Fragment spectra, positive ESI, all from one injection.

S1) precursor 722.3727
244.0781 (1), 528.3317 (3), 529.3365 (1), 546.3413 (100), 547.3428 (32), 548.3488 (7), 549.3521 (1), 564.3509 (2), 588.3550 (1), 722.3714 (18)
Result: Ion C35H57NNaO13+, likely [M+Na]+ of C35H57NO13; structure open. Another ion of the same compound would help confirm this. Confidence 0.85. Elutes at 259 s.
Fragment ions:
722.3714 = precursor
546.3413 = C29H49NNaO7+ loss of C6H8O6

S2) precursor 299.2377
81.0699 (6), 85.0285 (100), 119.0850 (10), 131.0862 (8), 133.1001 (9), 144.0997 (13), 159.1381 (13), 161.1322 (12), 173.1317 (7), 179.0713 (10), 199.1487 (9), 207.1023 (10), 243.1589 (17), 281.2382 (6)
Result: The ion is C21H31O+. This scan alone may not settle the call. Much of the strong signal is not assigned to this ion. Elutes at 264 s.

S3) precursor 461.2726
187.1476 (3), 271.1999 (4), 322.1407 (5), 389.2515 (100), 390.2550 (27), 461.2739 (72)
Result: Ion C21H42NaO9+, likely [M+Na]+ of C21H42O9; structure open. This scan alone may not settle the call. Confidence 0.73. Elutes at 279 s.
Fragment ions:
461.2739 = precursor
389.2515 = C18H38NaO7+ loss of C3H4O2
Ranked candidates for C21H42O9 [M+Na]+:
CC(O)COC(C)COC(C)COC(C)COC(C)COC(C)COCCC(=O)O (17%)
CC(O)COC(C)COC(C)COC(C)COC(C)COC(C)COC(C)C(=O)O (in silico) (8%)
something else (75%)

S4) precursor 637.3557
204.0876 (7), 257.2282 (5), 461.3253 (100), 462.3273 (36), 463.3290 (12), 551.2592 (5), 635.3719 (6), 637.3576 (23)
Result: Ion C32H54NaO11+, likely [M+Na]+ of C32H54O11; structure open. Another ion of the same compound would help confirm this. Confidence 0.70. Elutes at 284 s.
Fragment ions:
637.3576 = precursor
461.3253 = C28H45O5+ loss of C4H9NaO6

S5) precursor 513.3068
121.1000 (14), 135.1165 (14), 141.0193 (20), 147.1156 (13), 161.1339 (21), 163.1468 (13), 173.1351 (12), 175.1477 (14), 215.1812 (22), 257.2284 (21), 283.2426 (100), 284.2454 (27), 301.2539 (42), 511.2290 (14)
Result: Ion formula probably C27H45O9+. Another ion of the same compound would help confirm this. Elutes at 287 s.

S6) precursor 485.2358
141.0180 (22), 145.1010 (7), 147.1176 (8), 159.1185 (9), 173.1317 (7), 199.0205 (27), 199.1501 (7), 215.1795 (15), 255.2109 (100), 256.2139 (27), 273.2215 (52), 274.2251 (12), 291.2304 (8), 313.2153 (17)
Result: Ion C22H38NaO10+, likely [M+Na]+ of C22H38O10; structure open. This scan alone may not settle the call. Confidence 0.79. Elutes at 288 s.
Fragment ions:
313.2153 = C21H29O2+ loss of CH9NaO8
291.2304 = C17H32NaO2+ loss of C5H6O8
273.2215 = C19H29O+
255.2109 = C19H27+
215.1795 = C16H23+
199.0205 = C6H8NaO6+
173.1317 = C13H17+
147.1176 = C11H15+
145.1010 = C11H13+
141.0180 = C6H5O4+

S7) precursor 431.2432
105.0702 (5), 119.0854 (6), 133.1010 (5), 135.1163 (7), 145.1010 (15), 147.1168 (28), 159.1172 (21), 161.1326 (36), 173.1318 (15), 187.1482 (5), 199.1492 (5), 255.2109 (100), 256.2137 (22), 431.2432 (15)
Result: [M+H-2H2O]+ of C25H38O8; probably Androsterone glucuronide, CC12CCC3C(CCC4CC(OC5OC(C(=O)O)C(O)C(O)C5O)CCC43C)C1CCC2=O or a near isomer. Confidence 0.82. Elutes at 289 s.
Fragment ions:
431.2432 = precursor
255.2109 = C19H27+ loss of C6H8O6
187.1482 = C14H19+
173.1318 = C13H17+
161.1326 = C12H17+
159.1172 = C12H15+
147.1168 = C11H15+
145.1010 = C11H13+
135.1163 = C10H15+
133.1010 = C10H13+
119.0854 = C9H11+
105.0702 = C8H9+
Ranked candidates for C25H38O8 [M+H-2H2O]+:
Androsterone glucuronide, CC12CCC3C(CCC4CC(OC5OC(C(=O)O)C(O)C(O)C5O)CCC43C)C1CCC2=O (82%)
5alpha-dihydrotestosterone 17-O-(beta-glucuronate), CC12CCC(=O)CC1CCC1C2CCC2(C)C(OC3OC(C(=O)O)C(O)C(O)C3O)CCC12 (6%)
something else (12%)

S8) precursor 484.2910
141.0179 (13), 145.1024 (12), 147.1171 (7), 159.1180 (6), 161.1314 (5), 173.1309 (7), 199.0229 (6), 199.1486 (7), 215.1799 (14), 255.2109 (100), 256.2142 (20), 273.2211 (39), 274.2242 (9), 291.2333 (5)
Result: [M+NH4]+ of C25H38O8; probably Androsterone glucuronide, CC12CCC3C(CCC4CC(OC5OC(C(=O)O)C(O)C(O)C5O)CCC43C)C1CCC2=O or a near isomer. Confidence 0.74. Elutes at 289 s.
Fragment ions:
273.2211 = C19H29O+
255.2109 = C19H27+
215.1799 = C16H23+
199.1486 = C15H19+
199.0229 = C8H7O6+
147.1171 = C11H15+
141.0179 = C6H5O4+
Ranked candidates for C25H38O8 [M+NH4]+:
Androsterone glucuronide, CC12CCC3C(CCC4CC(OC5OC(C(=O)O)C(O)C(O)C5O)CCC43C)C1CCC2=O (74%)
5alpha-dihydrotestosterone 17-O-(beta-glucuronate), CC12CCC(=O)CC1CCC1C2CCC2(C)C(OC3OC(C(=O)O)C(O)C(O)C3O)CCC12 (5%)
something else (21%)

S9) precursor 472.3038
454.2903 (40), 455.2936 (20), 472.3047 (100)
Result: The ion is C26H43NNaO5+. This scan alone may not settle the call. Elutes at 302 s.

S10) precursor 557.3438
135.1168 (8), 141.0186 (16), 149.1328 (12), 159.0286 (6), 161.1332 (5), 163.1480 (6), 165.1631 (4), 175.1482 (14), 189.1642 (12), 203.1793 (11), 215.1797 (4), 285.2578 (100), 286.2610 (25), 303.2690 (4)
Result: Ion C28H49N2O9+, likely [M+NH4]+ of C28H45NO9; structure open. Confidence 0.76. Elutes at 305 s.
Fragment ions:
303.2690 = C21H35O+
285.2578 = C21H33+
215.1797 = C16H23+
203.1793 = C15H23+
189.1642 = C14H21+
175.1482 = C13H19+
165.1631 = C12H21+
163.1480 = C12H19+
161.1332 = C12H17+
159.0286 = C6H7O5+
149.1328 = C11H17+
141.0186 = C6H5O4+
135.1168 = C10H15+
Ranked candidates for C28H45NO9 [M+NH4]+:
CC(OC1OC(C(=O)O)C(O)C(O)C1O)C1CCC2C3CCC4CC(OC(N)=O)CCC4(C)C3CCC12C (in silico) (7%)
CC(OC(N)=O)C1CCC2C3CCC4CC(OC5OC(C(=O)O)C(O)C(O)C5O)CCC4(C)C3CCC12C (in silico) (3%)
something else (90%)

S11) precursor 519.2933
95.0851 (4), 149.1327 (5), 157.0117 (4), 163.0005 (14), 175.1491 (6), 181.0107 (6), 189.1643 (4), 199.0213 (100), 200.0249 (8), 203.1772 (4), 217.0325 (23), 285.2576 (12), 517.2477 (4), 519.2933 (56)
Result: [M+Na]+ of C27H44O8; probably Pregnanediol glucuronide, CC(O)C1CCC2C3CCC4CC(OC5OC(C(=O)O)C(O)C(O)C5O)CCC4(C)C3CCC12C or a near isomer. Likely class: Steroids and steroid derivatives. Confidence 0.72. Elutes at 306 s.
Fragment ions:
519.2933 = precursor
285.2576 = C21H33+
217.0325 = C6H10NaO7+
199.0213 = C6H8NaO6+
181.0107 = C6H6NaO5+
175.1491 = C13H19+
163.0005 = C6H4NaO4+
157.0117 = C4H6NaO5+
149.1327 = C11H17+
Ranked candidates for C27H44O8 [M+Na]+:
Pregnanediol glucuronide, CC(O)C1CCC2C3CCC4CC(OC5OC(C(=O)O)C(O)C(O)C5O)CCC4(C)C3CCC12C (72%)
something else (28%)

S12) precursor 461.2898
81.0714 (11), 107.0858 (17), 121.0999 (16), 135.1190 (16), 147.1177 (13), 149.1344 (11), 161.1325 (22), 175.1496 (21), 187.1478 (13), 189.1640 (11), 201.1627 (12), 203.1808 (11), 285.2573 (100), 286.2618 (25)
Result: Mass differences fit C6H8O6 to 285.2573. Fragments with one fitting formula: 161.1325 C12H17+, 107.0858 C8H11+. No confident formula. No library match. Elutes at 306 s.

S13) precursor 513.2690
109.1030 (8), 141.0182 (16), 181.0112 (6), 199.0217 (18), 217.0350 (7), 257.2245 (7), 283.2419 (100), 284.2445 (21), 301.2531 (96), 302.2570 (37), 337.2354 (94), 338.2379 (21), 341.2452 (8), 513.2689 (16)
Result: Ion C24H42NaO10+, likely [M+Na]+ of C24H42O10; structure open. Likely class: Fatty Acyls. This scan alone may not settle the call. Confidence 0.88. Elutes at 312 s.
Fragment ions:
513.2689 = precursor
341.2452 = C21H34NaO2+ loss of C3H8O8
337.2354 = C18H34NaO4+ loss of C6H8O6
301.2531 = C21H33O+
283.2419 = C21H31+
217.0350 = C8H9O7+
199.0217 = C6H8NaO6+
181.0112 = C6H6NaO5+
141.0182 = C6H5O4+
Ranked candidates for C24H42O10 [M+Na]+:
12-O-Glucuronoside-13-hydroxyoctadec-9Z-enoate, CCCCCC(OC1OC(C(=O)O)C(O)C(O)C1O)C(O)CC=CCCCCCCCC(=O)O (6%)
10-Hydroxy-octadec-12Z-enoate-9-glucuronide, CCCCCC=CCC(O)C(CCCCCCCC(=O)O)OC1OC(C(=O)O)C(O)C(O)C1O (6%)
9-Hydroxy-10-O-glucuronoside-12Z-octadecenoate, CCCCCC=CCC(OC1OC(C(=O)O)C(O)C(O)C1O)C(O)CCCCCCCC(=O)O (5%)
12-Hydroxy-13-O-glucuronoside-octadec-9Z-enoate, CCCCCC(O)C(CC=CCCCCCCCC(=O)O)OC1OC(C(=O)O)C(O)C(O)C1O (3%)
something else (80%)

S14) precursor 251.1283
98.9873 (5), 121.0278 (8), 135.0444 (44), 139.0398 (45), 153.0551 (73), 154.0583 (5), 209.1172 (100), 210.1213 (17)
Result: Ion C14H19O4+, likely [M+H]+ of C14H18O4; structure open. Confidence 0.79. Elutes at 328 s.
Fragment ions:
209.1172 = C12H17O3+ loss of C2H2O
153.0551 = C8H9O3+ loss of C6H10O
139.0398 = C7H7O3+ loss of C7H12O
135.0444 = C8H7O2+ loss of C6H12O2
121.0278 = C7H5O2+ loss of C7H14O2

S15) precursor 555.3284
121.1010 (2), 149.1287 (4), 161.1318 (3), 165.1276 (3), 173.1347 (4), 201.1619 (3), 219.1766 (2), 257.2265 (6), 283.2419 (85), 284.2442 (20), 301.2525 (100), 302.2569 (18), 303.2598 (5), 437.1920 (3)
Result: Ion C28H47N2O9+, likely [M+NH4]+ of C28H43NO9; structure open. Confidence 0.73. Elutes at 335 s.
Fragment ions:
301.2525 = C21H33O+
283.2419 = C21H31+
257.2265 = C19H29+
Ranked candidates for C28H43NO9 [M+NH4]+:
CC(=O)C1CCC2C3CCC4CC(OC(=O)NC5OC(C(=O)O)C(O)C(O)C5O)CCC4(C)C3CCC12C (in silico) (13%)
something else (87%)

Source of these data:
Organism: Homo sapiens
Instrument: maXis
Sample metadata: method: C18 RP-UHPLC, positive, Bruker maXis Impact; material: urine; treatment: after probiotic supplement; clinical group: pregnant
Study: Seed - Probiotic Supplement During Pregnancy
